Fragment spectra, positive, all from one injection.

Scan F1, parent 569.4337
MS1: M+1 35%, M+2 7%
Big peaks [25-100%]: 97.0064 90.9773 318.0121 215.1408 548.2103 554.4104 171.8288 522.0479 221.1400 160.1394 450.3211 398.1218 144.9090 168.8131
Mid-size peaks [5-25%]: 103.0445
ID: Composition C35H62KO3+; not identified further. This ion alone may not settle the call. Some main peaks are unassigned, so the spectrum may be mixed. Eluted at 16.7 min. Collision energy 27.5.

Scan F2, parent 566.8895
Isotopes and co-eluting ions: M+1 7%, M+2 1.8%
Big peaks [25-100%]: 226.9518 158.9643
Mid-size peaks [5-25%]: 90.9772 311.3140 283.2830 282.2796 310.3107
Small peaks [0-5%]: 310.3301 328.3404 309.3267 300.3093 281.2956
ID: Probably not a sample metabolite as such: salt cluster ion, C8O8F12Na5+. Confidence 0.82. Eluted at 16.7 min. Collision energy 27.5.

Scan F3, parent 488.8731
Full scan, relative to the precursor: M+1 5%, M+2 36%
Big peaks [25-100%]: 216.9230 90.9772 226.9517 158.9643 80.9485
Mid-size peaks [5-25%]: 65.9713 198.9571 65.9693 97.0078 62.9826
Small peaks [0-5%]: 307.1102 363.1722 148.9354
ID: Likely inorganic or metal-containing ion. Confidence 0.80. Eluted at 16.7 min. Collision energy 27.5.

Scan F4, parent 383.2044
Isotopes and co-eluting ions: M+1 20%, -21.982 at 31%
Big peaks [25-100%]: 383.2044 [C18H32NaO7+ precursor]
Mid-size peaks [5-25%]: 327.1414 [C14H24NaO7+ loss of C4H8] 267.1209 [C12H20NaO5+]
Small peaks [0-5%]: 281.1367 [C13H22NaO5+] 97.0064 123.0419 [C5H8NaO2+] 181.0841 [C8H14NaO3+] 97.0092 355.1757 145.9720 58.9142 370.1060 82.8796 67.8946
ID: [M+Na]+ of C18H32O7, probably Tributyl citrate, CCCCOC(=O)CC(O)(CC(=O)OCCCC)C(=O)OCCCC. Confidence 0.83. Eluted at 16.7 min. Collision energy 27.5.
Ranked candidates for C18H32O7 [M+Na]+: 0.83 Tributyl citrate, CCCCOC(=O)CC(O)(CC(=O)OCCCC)C(=O)OCCCC; 0.05 tris(2-methylpropyl) 2-hydroxypropane-1,2,3-tricarboxylate, CC(C)COC(=O)CC(O)(CC(=O)OCC(C)C)C(=O)OCC(C)C; 0.12 not listed

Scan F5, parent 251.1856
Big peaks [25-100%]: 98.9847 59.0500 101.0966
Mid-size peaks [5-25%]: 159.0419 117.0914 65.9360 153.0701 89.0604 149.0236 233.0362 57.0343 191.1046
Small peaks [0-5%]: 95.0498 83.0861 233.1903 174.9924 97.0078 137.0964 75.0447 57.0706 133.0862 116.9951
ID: Ion C12H27O5+, likely [M+H]+ of C12H26O5; structure open. The spectrum may be mixed. Eluted at 16.7 min. Collision energy 27.5.

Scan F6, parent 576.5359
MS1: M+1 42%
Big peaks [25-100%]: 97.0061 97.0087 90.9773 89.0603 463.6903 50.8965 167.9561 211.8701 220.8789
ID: Likely inorganic or metal-containing ion. Confidence 0.65. Eluted at 16.7 min. Collision energy 27.5.

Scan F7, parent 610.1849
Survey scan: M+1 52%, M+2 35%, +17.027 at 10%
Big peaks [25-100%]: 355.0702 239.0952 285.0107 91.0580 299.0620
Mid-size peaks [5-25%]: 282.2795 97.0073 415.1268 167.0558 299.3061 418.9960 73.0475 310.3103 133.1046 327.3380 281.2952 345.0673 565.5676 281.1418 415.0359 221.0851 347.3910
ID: Likely siloxane background ion. Confidence 0.95. Eluted at 16.8 min. Collision energy 27.5.

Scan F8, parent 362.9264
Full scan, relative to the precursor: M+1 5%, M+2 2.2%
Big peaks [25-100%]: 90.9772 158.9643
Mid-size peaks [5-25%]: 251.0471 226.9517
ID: Probably not a sample metabolite as such: salt cluster ion, C5H5O10Na6+. Confidence 0.94. Eluted at 16.8 min. Collision energy 27.5.

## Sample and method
Source: Homo sapiens
Acquired on: Thermo Q Exactive Orbitrap
This injection: extract: ACN phase; treatment: adipogenic differentiation cocktail; time: day 6; strain: TERT-hWA; method: ACN phase; reversed phase C18; positive mode; material: Adipocyte spheroids
Study: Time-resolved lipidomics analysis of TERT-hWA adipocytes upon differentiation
